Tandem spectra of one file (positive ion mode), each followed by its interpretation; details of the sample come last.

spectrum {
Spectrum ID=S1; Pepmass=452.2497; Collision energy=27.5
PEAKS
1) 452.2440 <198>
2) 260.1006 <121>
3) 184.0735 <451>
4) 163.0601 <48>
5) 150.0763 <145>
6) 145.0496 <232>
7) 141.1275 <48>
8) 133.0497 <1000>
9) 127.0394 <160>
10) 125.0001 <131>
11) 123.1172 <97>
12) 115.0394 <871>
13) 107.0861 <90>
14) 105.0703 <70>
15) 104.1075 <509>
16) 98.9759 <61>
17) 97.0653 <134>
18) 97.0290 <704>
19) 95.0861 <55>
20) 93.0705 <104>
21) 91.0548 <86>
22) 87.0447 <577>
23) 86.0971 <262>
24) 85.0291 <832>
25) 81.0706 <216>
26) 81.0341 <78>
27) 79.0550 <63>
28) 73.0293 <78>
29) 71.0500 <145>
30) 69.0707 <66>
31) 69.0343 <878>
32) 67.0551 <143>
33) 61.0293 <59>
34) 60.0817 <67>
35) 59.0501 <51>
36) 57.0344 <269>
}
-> Low-mass fragments fit 127.0394 C6H7O3+, 123.1172 C9H15+, 115.0394 C5H7O3+, 107.0861 C8H11+, 105.0703 C8H9+, 104.1075 C5H14NO+, 97.0653 C6H9O+, 97.0290 C5H5O2+, 95.0861 C7H11+, 93.0705 C7H9+, 91.0548 C7H7+, 87.0447 C4H7O2+, 86.0971 C5H12N+, 85.0291 C4H5O2+, 81.0706 C6H9+, 81.0341 C5H5O+, 79.0550 C6H7+, 73.0293 C3H5O2+, 71.0500 C4H7O+, 69.0707 C5H9+, 69.0343 C4H5O+, 67.0551 C5H7+, 61.0293 C2H5O2+.

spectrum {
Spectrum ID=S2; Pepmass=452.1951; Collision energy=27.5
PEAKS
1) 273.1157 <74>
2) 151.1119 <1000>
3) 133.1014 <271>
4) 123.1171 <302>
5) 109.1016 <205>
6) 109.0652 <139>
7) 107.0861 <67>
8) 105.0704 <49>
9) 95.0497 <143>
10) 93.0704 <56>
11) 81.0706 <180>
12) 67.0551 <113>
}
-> Tentative formulas, best first: C19H34NO9S+, score 0.37. Low-mass fragments fit 151.1119 C10H15O+, 133.1014 C10H13+, 123.1171 C9H15+, 109.1016 C8H13+, 109.0652 C7H9O+, 107.0861 C8H11+, 95.0497 C6H7O+, 93.0704 C7H9+, 81.0706 C6H9+, 67.0551 C5H7+.

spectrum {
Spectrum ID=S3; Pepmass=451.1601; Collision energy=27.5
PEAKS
1) 293.1024 <51> (C15H17O6+)
2) 275.0912 <67> (C15H15O5+)
3) 259.0967 <281> (C15H15O4+)
4) 163.0391 <186> (C9H7O3+)
5) 149.0600 <74> (C9H9O2+)
6) 131.0493 <1000> (C9H7O+)
7) 103.0547 <262> (C8H7+)
8) 97.0654 <144> (C6H9O+)
9) 97.0290 <49> (C5H5O2+)
10) 85.0290 <41> (C4H5O2+)
11) 81.0342 <56> (C5H5O+)
12) 79.0549 <40> (C6H7+)
}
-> C22H27O10+; most likely C22H26O10 as [M+H]+. No structure assigned.
Possible structures for C22H26O10 [M+H]+ (probability): O=C(C=Cc1ccccc1)OCC1OC(OC2CC(C(=O)O)=CCC2O)C(O)C(O)C1O (in silico): 0.13 | none of these: 0.87

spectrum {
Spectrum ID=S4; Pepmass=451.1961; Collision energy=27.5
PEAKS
1) 289.1432 <117> (C17H21O4+)
2) 289.0603 <145>
3) 283.0813 <134> (C13H15O7+)
4) 259.0966 <728> (C15H15O4+)
5) 215.0706 <222> (C13H11O3+)
6) 193.0862 <94> (C11H13O3+)
7) 173.0233 <181>
8) 163.0390 <273> (C9H7O3+)
9) 161.0234 <117> (C9H5O3+)
10) 153.0546 <789> (C8H9O3+)
11) 147.0441 <288> (C9H7O2+)
12) 139.0390 <185> (C7H7O3+)
13) 137.0598 <110> (C8H9O2+)
14) 135.1171 <121> (C10H15+)
15) 125.0599 <96> (C7H9O2+)
16) 123.0443 <90> (C7H7O2+)
17) 121.1014 <250> (C9H13+)
18) 121.0287 <1000> (C7H5O2+)
19) 109.1015 <149> (C8H13+)
20) 109.0652 <88> (C7H9O+)
21) 109.0287 <110> (C6H5O2+)
22) 107.0860 <105> (C8H11+)
23) 107.0496 <91> (C7H7O+)
24) 105.0704 <106> (C8H9+)
25) 97.0653 <523> (C6H9O+)
26) 95.0862 <155> (C7H11+)
27) 95.0498 <101> (C6H7O+)
28) 93.0704 <270> (C7H9+)
29) 91.0548 <172> (C7H7+)
30) 85.0290 <164> (C4H5O2+)
31) 81.0706 <205> (C6H9+)
32) 81.0342 <130> (C5H5O+)
33) 79.0549 <207> (C6H7+)
34) 69.0707 <125> (C5H9+)
35) 69.0343 <115> (C4H5O+)
36) 67.0550 <171> (C5H7+)
}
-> Best ion formula, uncertain: C23H31O9+.

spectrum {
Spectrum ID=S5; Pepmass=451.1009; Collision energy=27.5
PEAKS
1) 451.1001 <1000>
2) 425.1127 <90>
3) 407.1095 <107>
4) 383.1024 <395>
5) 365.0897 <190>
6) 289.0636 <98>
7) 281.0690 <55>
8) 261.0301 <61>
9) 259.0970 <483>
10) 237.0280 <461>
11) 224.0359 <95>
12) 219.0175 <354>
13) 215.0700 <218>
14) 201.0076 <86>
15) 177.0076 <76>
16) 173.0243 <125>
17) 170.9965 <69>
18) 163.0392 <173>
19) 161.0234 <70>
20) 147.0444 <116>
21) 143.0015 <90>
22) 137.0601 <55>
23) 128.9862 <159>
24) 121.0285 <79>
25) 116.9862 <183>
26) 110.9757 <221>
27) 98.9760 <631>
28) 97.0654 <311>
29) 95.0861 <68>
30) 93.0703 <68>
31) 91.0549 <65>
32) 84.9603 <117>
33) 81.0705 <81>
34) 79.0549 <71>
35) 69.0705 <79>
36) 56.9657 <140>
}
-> Probably not a sample metabolite as such: calcium adduct ion, CaC15H25NO12+.

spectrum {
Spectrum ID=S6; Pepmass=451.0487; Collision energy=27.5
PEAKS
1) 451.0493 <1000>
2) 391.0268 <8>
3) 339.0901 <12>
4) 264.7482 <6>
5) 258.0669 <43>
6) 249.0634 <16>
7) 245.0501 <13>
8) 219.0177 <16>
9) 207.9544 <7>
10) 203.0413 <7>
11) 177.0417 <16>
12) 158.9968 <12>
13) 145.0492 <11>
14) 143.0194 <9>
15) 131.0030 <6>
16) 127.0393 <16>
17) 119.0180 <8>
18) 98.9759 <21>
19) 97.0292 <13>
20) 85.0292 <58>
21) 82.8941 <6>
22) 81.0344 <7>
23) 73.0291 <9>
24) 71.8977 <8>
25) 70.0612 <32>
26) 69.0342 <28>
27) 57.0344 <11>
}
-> Neutral losses: C2H4O2 to 391.0268. Low-mass fragments fit 127.0393 C6H7O3+, 97.0292 C5H5O2+, 85.0292 C4H5O2+, 81.0344 C5H5O+, 73.0291 C3H5O2+, 69.0342 C4H5O+.

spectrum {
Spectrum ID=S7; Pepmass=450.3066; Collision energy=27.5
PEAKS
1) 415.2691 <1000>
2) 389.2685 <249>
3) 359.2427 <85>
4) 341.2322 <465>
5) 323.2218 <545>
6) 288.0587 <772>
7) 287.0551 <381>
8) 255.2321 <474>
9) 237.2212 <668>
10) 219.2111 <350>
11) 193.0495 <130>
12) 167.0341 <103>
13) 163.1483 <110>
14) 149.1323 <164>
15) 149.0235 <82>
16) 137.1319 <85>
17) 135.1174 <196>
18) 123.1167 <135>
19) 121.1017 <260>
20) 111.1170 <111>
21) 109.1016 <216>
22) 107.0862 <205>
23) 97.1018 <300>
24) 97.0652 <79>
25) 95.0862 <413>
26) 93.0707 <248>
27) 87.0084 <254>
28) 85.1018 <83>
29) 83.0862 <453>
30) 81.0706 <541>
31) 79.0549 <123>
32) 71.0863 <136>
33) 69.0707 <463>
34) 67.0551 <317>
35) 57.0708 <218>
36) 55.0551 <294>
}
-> Neutral losses: H2O + NH3 to 415.2691. Low-mass fragments fit 163.1483 C12H19+, 149.1323 C11H17+, 135.1174 C10H15+, 123.1167 C9H15+, 121.1017 C9H13+, 111.1170 C8H15+, 109.1016 C8H13+, 107.0862 C8H11+, 97.1018 C7H13+, 97.0652 C6H9O+, 95.0862 C7H11+, 93.0707 C7H9+, 87.0084 C3H3O3+, 85.1018 C6H13+, 83.0862 C6H11+, 81.0706 C6H9+, 79.0549 C6H7+, 71.0863 C5H11+, 69.0707 C5H9+, 67.0551 C5H7+.

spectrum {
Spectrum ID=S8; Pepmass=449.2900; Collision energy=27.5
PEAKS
1) 431.2793 <1000> (C26H39O5+ (H2O lost))
2) 287.0551 <477>
3) 205.0497 <50> (C11H9O4+)
4) 153.0183 <496> (C7H5O4+)
5) 127.0393 <82> (C6H7O3+)
6) 95.0860 <101> (C7H11+)
7) 83.0862 <50> (C6H11+)
8) 81.0706 <87> (C6H9+)
9) 69.0707 <57> (C5H9+)
10) 67.0550 <77> (C5H7+)
11) 55.0552 <61> (C4H7+)
}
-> C26H41O6+; most likely C26H40O6 as [M+H]+. No structure assigned.

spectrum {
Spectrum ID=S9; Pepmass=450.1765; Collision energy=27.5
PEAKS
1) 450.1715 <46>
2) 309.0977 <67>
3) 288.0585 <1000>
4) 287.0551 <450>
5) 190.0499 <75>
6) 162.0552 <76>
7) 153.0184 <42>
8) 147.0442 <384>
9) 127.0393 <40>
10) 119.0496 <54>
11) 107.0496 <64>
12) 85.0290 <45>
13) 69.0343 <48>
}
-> Low-mass fragments fit 107.0496 C7H7O+.

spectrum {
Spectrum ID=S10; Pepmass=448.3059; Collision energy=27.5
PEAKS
1) 448.3058 <1000> (C26H42NO5+ (precursor))
2) 287.0552 <269>
3) 256.2635 <459> (C16H34NO+)
4) 219.0654 <765> (C12H11O4+)
5) 191.0709 <32> (C11H11O3+)
6) 180.0418 <92> (C9H8O4+•)
7) 175.0392 <426> (C10H7O3+)
8) 147.0442 <193> (C9H7O2+)
9) 136.0156 <60>
10) 132.0209 <68>
11) 102.0918 <172> (C5H12NO+)
12) 88.0763 <191> (C4H10NO+)
13) 70.0660 <163> (C4H8N+)
14) 57.0708 <83> (C4H9+)
}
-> Best ion formula, uncertain: C26H42NO5+.

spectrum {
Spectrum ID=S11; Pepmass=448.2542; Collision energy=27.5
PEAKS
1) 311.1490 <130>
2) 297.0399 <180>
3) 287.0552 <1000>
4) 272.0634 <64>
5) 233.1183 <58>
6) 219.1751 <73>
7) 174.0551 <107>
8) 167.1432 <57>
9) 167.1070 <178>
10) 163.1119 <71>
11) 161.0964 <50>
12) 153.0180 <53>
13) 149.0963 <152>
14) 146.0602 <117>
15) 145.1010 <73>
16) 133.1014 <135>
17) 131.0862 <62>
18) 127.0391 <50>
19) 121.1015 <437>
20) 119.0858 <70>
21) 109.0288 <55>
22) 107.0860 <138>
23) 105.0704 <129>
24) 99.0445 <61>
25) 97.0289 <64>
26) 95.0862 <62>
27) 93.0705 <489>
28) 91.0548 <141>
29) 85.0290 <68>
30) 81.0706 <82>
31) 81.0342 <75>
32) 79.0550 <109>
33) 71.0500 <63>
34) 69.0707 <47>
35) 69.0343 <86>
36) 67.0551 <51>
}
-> Low-mass fragments fit 149.0963 C10H13O+, 145.1010 C11H13+, 133.1014 C10H13+, 131.0862 C10H11+, 121.1015 C9H13+, 119.0858 C9H11+, 109.0288 C6H5O2+, 107.0860 C8H11+, 105.0704 C8H9+, 99.0445 C5H7O2+, 97.0289 C5H5O2+, 95.0862 C7H11+, 93.0705 C7H9+, 91.0548 C7H7+, 85.0290 C4H5O2+, 81.0706 C6H9+, 81.0342 C5H5O+, 79.0550 C6H7+, 71.0500 C4H7O+, 69.0343 C4H5O+, 67.0551 C5H7+.

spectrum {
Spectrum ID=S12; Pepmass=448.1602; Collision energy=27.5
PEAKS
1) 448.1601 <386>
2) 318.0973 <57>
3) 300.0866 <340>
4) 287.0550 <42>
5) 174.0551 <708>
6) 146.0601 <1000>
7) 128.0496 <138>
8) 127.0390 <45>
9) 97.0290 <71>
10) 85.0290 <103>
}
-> Tentative formulas, best first: C22H26NO9+, score 0.87. Assuming C22H26NO9+: main product ions: 318.0973 C16H16NO6+, 300.0866 C16H14NO5+, 287.0550 C15H11O6+, 174.0551 C10H8NO2+, 127.0390 C6H7O3+, 97.0290 C5H5O2+, 85.0290 C4H5O2+.

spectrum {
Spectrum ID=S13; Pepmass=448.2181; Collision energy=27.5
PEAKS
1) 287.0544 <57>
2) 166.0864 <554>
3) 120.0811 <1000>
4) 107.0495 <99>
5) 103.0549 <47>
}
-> Tentative formulas, best first: C20H34NO10+, score 0.88. The first would be C20H30O10 as [M+NH4]+. Assuming C20H34NO10+: main product ions: 166.0864 C9H12NO2+, 107.0495 C7H7O+, 103.0549 C8H7+.

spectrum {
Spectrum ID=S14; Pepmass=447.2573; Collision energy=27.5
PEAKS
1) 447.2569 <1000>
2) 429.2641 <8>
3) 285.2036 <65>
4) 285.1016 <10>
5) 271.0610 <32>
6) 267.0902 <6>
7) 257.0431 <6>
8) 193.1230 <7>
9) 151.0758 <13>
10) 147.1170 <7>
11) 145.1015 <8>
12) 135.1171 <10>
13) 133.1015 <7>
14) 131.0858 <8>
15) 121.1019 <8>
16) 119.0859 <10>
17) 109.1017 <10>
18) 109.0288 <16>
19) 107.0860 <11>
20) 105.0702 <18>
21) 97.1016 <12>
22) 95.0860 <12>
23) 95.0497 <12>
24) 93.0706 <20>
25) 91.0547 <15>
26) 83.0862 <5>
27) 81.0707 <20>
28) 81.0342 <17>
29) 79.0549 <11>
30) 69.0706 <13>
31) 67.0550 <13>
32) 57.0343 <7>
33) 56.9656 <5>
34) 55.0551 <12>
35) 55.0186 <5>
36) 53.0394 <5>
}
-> Neutral losses: C6H10O5 to 285.2036. Low-mass fragments fit 147.1170 C11H15+, 145.1015 C11H13+, 135.1171 C10H15+, 133.1015 C10H13+, 131.0858 C10H11+, 121.1019 C9H13+, 119.0859 C9H11+, 109.1017 C8H13+, 109.0288 C6H5O2+, 107.0860 C8H11+, 105.0702 C8H9+, 97.1016 C7H13+, 95.0860 C7H11+, 95.0497 C6H7O+, 93.0706 C7H9+, 91.0547 C7H7+, 83.0862 C6H11+, 81.0707 C6H9+, 81.0342 C5H5O+, 79.0549 C6H7+, 69.0706 C5H9+, 67.0550 C5H7+, 57.0343 C3H5O+, 55.0551 C4H7+, 55.0186 C3H3O+, 53.0394 C4H5+.

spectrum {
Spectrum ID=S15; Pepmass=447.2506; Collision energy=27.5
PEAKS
1) 447.2503 <106> (C22H40O7P+ (precursor))
2) 335.2580 <1000> (C21H35O3+)
3) 317.2483 <68> (C21H33O2+)
4) 311.2579 <44> (C19H35O3+)
5) 261.2213 <156> (C18H29O+)
6) 243.2108 <79> (C18H27+)
7) 187.0366 <80> (C4H12O6P+)
8) 169.0260 <231> (C4H10O5P+)
9) 163.1483 <42> (C12H19+)
10) 159.1169 <45> (C12H15+)
11) 149.1324 <51> (C11H17+)
12) 147.1165 <43> (C11H15+)
13) 145.1014 <46> (C11H13+)
14) 137.0001 <61> (C3H6O4P+)
15) 135.1168 <90> (C10H15+)
16) 133.1012 <69> (C10H13+)
17) 131.0857 <70> (C10H11+)
18) 123.1166 <65> (C9H15+)
19) 121.1015 <138> (C9H13+)
20) 119.0857 <88> (C9H11+)
21) 113.0002 <713> (CH6O4P+)
22) 109.1016 <160> (C8H13+)
23) 107.0859 <162> (C8H11+)
24) 105.0701 <90> (C8H9+)
25) 98.9848 <53> (H4O4P+)
26) 97.1017 <46> (C7H13+)
27) 95.0861 <341> (C7H11+)
28) 93.0704 <292> (C7H9+)
29) 91.0548 <131> (C7H7+)
30) 83.0863 <65> (C6H11+)
31) 81.0706 <456> (C6H9+)
32) 79.0549 <211> (C6H7+)
33) 69.0708 <118> (C5H9+)
34) 67.0551 <444> (C5H7+)
35) 57.0344 <142> (C3H5O+)
36) 55.0551 <114> (C4H7+)
}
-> Best ion formula, uncertain: C22H40O7P+.
Possible structures for C22H39O7P [M+H]+ (probability): CCC=CCC=CCC=CCCCCCCCC(=O)OCC(O)COP(=O)(O)OC (in silico): 0.17 | none of these: 0.83

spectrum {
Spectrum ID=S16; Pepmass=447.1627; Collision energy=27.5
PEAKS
1) 447.1627 <1000> (C21H28NaO9+ (precursor))
2) 438.1818 <7>
3) 324.1154 <8>
4) 285.1016 <12>
5) 283.1158 <9> (C12H20NaO6+)
6) 271.0606 <32>
7) 267.0905 <12>
8) 159.1170 <5> (C12H15+)
9) 147.0442 <11> (C9H7O2+)
10) 133.1012 <5> (C10H13+)
11) 131.0857 <7> (C10H11+)
12) 127.0395 <6> (C6H7O3+)
13) 121.1018 <5> (C9H13+)
14) 119.0860 <7> (C9H11+)
15) 109.1014 <7> (C8H13+)
16) 109.0658 <5> (C7H9O+)
17) 109.0287 <12> (C6H5O2+)
18) 107.0857 <7> (C8H11+)
19) 105.0702 <9> (C8H9+)
20) 97.0652 <5> (C6H9O+)
21) 95.0863 <7> (C7H11+)
22) 95.0497 <5> (C6H7O+)
23) 93.0703 <9> (C7H9+)
24) 91.0547 <9> (C7H7+)
25) 85.0288 <7> (C4H5O2+)
26) 81.0708 <17> (C6H9+)
27) 81.0341 <11> (C5H5O+)
28) 79.0548 <12> (C6H7+)
29) 69.0704 <5> (C5H9+)
30) 69.0343 <6> (C4H5O+)
31) 67.0549 <11> (C5H7+)
32) 55.0550 <6> (C4H7+)
33) 53.0394 <5> (C4H5+)
}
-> C21H28NaO9+; most likely C21H28O9 as [M+Na]+. No structure assigned.

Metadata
Study organism: Salix chienii
Instrument: Q Exactive
Title: Reference metabolome of Salix chienii, several tissues, redundant spectra removed
